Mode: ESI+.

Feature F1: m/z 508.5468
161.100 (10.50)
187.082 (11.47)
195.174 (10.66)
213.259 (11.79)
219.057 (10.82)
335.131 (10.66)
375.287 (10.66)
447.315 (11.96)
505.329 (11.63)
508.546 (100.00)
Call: Best ion formula, uncertain: C34H70NO+. This scan alone may not settle the call. Much of the strong signal is not assigned to this ion. RT = 8.9 min

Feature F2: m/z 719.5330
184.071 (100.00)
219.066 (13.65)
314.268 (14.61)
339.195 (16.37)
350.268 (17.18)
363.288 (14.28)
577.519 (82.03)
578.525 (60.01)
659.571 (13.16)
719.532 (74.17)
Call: Best ion formula, uncertain: C38H76N2O8P+. RT = 9.3 min.
Assigned peaks: 314.268: C18H36NO3+; 350.268: C21H36NO3+; 363.288: C23H39O3+; 578.525: C33H73NO4P+ loss of C5H3NO4; 719.532: C38H76N2O8P+ precursor

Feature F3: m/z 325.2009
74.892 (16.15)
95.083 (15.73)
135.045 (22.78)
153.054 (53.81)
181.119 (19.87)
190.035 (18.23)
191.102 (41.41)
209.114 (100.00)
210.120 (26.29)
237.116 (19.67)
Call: Best ion formula, uncertain: C18H29O5+. Much of the strong signal is not assigned to this ion. RT = 6.7 min

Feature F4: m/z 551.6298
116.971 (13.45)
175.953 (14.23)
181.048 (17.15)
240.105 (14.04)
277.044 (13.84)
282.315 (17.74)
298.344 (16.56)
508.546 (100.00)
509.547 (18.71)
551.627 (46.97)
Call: Unknown. RT = 12.5 min

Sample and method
Sample origin: Pseudomonas aeruginosa
Mass spectrometer: maXis
Strain: PAO1
Treatment: bicarbonate
Project: Bicarbonate and Pseudomonas 3D
MassIVE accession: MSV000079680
